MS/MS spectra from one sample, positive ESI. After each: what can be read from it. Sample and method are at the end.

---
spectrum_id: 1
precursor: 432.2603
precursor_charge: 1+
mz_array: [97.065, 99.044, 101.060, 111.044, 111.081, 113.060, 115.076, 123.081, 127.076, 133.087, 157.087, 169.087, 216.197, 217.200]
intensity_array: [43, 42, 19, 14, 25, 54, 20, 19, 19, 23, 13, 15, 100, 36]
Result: Ranked ion formulas (unconfirmed): C21H38NO8+ (94% of fragment height); C22H42NO3S2+ (94% of fragment height). If right, neutral C21H34O8, [M+NH4]+. Under C21H38NO8+: peaks explained: 216.197 C12H26NO2+, 169.087 C9H13O3+, 157.087 C8H13O3+, 133.087 C6H13O3+, 127.076 C7H11O2+, 123.081 C8H11O+, 115.076 C6H11O2+, 113.060 C6H9O2+, 111.081 C7H11O+, 111.044 C6H7O2+, 101.060 C5H9O2+, 99.044 C5H7O2+, 97.065 C6H9O+. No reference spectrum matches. Observed at 195 s.

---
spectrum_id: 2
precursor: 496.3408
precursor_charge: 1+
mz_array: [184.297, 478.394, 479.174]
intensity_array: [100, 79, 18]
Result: Best ion formula, uncertain: C24H51NO7P+. Some main peaks are unassigned, so the spectrum may be mixed. Observed at 432 s.

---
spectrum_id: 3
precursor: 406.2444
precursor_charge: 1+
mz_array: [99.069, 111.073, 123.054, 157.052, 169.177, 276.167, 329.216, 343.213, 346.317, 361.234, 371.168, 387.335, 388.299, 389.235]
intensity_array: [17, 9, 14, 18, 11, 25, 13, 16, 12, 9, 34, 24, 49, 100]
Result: Best ion formula, uncertain: C19H36NO8+. A better scan would help confirm this. Observed at 237 s.

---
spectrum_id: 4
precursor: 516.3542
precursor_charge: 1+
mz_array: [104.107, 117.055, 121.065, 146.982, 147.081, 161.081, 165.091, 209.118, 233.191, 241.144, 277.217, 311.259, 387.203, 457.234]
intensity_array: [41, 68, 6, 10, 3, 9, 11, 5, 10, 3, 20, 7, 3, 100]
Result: The ion is C27H50NO8+. Estimated probability 0.94. Observed at 388 s.
Peaks: 311.259 C19H35O3+; 277.217 C18H29O2+; 233.191 C16H25O+; 209.118 C12H17O3+; 165.091 C10H13O2+; 161.081 C7H13O4+; 121.065 C8H9O+; 117.055 C5H9O3+

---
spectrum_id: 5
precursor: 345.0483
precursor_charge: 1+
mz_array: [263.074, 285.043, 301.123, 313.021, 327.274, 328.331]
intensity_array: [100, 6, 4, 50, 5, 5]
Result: Ranked ion formulas (unconfirmed): C8H20NaO9P2+ (53% of fragment height). If right, neutral C8H20O9P2, [M+Na]+. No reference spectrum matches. Observed at 153 s.

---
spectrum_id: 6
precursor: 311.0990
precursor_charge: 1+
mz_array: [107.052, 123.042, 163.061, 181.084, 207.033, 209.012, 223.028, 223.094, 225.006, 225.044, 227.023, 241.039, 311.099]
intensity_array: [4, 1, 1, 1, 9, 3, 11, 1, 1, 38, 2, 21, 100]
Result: Likely siloxane background ion. Estimated probability 0.95. Observed at 503 s.

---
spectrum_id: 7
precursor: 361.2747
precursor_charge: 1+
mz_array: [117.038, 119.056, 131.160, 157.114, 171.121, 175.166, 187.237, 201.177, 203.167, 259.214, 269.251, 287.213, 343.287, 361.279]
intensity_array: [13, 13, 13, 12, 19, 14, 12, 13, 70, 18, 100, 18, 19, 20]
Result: Best ion formula, uncertain: C23H37O3+. A better scan would help confirm this. Some main peaks are unassigned, so the spectrum may be mixed. Observed at 407 s.

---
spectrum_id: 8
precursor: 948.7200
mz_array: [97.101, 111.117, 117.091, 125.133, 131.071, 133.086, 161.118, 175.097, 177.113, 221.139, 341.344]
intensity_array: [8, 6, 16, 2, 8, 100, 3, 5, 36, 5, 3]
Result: [M+NH4]+ of C48H98O16; a weak lead is CCCCCCCCCCCCCCCCCCOCCOCCOCCOCCOCCOCCOCCOCCOCCOCCOCCOCCOCCOCCOCCO or something close to it. Likely class: Organooxygen compounds. Estimated probability 0.62. Observed at 672 s.
Peaks: 221.139 C10H21O5+; 177.113 C8H17O4+; 175.097 C8H15O4+; 133.086 C6H13O3+; 131.071 C6H11O3+; 117.091 C6H13O2+; 111.117 C8H15+; 97.101 C7H13+
Structure candidates for C48H98O16 [M+NH4]+, most likely first: CCCCCCCCCCCCCCCCCCOCCOCCOCCOCCOCCOCCOCCOCCOCCOCCOCCOCCOCCOCCOCCO: 62%; none of these: 38%

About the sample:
MS platform: LTQ Velos ETD
Run type: pooled QC
Method: LC-MS/MS lipidomics, positive mode
Data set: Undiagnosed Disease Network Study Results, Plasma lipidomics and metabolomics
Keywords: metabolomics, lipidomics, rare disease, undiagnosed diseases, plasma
